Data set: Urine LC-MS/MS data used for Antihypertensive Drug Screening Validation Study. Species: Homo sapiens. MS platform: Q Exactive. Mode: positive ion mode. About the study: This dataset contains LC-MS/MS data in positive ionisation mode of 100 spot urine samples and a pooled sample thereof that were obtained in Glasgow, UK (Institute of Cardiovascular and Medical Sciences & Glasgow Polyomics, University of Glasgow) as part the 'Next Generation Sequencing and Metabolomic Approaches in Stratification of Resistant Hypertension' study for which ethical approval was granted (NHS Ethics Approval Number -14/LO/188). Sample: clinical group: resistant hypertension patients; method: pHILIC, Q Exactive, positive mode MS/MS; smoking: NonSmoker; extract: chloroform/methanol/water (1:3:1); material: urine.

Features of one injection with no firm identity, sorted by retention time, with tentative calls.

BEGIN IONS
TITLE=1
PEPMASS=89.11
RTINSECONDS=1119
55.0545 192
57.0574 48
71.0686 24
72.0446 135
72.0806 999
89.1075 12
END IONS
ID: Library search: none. No confident formula.

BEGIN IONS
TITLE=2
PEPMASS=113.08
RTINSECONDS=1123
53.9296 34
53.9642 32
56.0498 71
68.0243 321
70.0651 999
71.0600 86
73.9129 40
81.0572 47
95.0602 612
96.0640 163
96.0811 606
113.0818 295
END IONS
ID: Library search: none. No confident formula. Fragments with one fitting formula: 71.0600 C3H7N2+.

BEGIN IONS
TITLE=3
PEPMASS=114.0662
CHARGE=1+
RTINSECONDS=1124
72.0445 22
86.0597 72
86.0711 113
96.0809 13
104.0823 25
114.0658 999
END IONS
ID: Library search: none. No confident formula. Fragments with one fitting formula: 86.0711 C3H8N3+, 86.0597 C4H8NO+, 72.0445 C3H6NO+.

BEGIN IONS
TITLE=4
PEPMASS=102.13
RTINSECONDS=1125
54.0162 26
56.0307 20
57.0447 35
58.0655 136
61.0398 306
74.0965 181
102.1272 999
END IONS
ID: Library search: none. No confident formula. Fragments with one fitting formula: 58.0655 C3H8N+.

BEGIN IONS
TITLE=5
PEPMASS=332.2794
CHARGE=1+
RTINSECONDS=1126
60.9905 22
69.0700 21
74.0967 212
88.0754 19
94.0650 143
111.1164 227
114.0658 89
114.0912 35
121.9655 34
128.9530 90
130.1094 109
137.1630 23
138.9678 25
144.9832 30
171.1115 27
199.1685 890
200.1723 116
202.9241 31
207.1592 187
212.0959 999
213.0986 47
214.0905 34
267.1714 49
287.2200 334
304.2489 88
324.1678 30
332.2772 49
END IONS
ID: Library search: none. No confident formula. Fragments with one fitting formula: 114.0658 C4H8N3O+, 111.1164 C8H15+, 94.0650 C6H8N+, 74.0967 C4H12N+.

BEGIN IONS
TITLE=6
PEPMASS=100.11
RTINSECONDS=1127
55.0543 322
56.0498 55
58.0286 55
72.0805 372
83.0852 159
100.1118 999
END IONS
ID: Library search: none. No confident formula. Fragments with one fitting formula: 83.0852 C6H11+, 72.0805 C4H10N+.

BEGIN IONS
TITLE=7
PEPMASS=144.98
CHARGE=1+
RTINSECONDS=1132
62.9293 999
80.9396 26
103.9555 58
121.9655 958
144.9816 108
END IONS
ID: Reads as inorganic or metal-containing ion. Estimated probability 0.80.

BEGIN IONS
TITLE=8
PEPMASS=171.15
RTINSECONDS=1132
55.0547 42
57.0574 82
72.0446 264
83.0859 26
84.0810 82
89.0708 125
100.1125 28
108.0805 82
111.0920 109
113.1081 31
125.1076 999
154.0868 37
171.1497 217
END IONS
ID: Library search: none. No confident formula. Fragments with one fitting formula: 125.1076 C7H13N2+, 111.0920 C6H11N2+, 89.0708 C3H9N2O+, 84.0810 C5H10N+, 72.0446 C3H6NO+.

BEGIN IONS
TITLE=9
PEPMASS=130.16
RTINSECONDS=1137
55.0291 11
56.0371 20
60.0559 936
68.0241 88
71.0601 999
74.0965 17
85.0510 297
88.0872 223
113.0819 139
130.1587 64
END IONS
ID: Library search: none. No confident formula.

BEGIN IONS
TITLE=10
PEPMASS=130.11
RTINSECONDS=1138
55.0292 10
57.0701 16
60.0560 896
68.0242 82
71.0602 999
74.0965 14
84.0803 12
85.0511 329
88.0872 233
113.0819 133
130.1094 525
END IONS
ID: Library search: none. No confident formula. Fragments with one fitting formula: 113.0819 C4H9N4+, 88.0872 C3H10N3+, 71.0602 C3H7N2+.

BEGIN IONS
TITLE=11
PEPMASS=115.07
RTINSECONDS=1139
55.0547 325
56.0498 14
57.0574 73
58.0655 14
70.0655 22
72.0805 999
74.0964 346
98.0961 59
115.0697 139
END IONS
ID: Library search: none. No confident formula.

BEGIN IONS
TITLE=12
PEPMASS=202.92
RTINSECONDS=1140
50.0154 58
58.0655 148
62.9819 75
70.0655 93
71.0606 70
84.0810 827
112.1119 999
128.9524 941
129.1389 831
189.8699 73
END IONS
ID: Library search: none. No confident formula.

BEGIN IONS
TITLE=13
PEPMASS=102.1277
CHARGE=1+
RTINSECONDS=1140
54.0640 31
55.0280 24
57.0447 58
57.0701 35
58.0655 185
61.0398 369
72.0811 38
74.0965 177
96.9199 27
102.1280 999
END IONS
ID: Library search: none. No confident formula. Fragments with one fitting formula: 74.0965 C4H12N+, 72.0811 C4H10N+, 58.0655 C3H8N+, 57.0701 C4H9+.

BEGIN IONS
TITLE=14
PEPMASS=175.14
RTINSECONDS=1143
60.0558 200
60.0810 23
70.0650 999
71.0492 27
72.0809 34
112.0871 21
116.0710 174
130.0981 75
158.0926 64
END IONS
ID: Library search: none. No confident formula.

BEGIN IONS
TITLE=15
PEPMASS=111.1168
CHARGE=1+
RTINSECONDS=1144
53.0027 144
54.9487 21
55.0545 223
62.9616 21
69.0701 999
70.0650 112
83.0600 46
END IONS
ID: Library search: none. No confident formula. Fragments with one fitting formula: 69.0701 C5H9+, 55.0545 C4H7+.

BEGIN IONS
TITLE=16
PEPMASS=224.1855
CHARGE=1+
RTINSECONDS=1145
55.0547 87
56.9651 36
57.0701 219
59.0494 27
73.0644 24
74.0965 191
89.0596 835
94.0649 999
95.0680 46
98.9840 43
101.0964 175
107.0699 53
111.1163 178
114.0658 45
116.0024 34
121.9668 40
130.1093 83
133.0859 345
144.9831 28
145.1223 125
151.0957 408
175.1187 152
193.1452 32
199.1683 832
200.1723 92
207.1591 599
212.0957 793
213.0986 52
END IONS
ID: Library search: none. No confident formula. Fragments with one fitting formula: 107.0699 C4H11O3+, 74.0965 C4H12N+.

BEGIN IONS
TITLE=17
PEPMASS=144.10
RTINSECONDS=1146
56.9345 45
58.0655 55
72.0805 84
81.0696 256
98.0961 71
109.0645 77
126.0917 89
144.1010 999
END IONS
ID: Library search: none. No confident formula. Fragments with one fitting formula: 98.0961 C6H12N+, 81.0696 C6H9+, 72.0805 C4H10N+.

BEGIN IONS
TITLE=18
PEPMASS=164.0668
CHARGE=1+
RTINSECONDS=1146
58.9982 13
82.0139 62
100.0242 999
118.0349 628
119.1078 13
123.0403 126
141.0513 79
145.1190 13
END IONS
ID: Reads as magnesium adduct ion (MgC6H10N3O+). Estimated probability 0.56.

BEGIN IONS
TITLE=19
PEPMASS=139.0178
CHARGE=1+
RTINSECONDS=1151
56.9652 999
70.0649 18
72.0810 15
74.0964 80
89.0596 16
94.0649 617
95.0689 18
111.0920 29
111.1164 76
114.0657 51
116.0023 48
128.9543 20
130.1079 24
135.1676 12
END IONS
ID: Reads as calcium adduct ion (CaC4H7N2O+). This scan alone may not settle the call. Estimated probability 0.80.
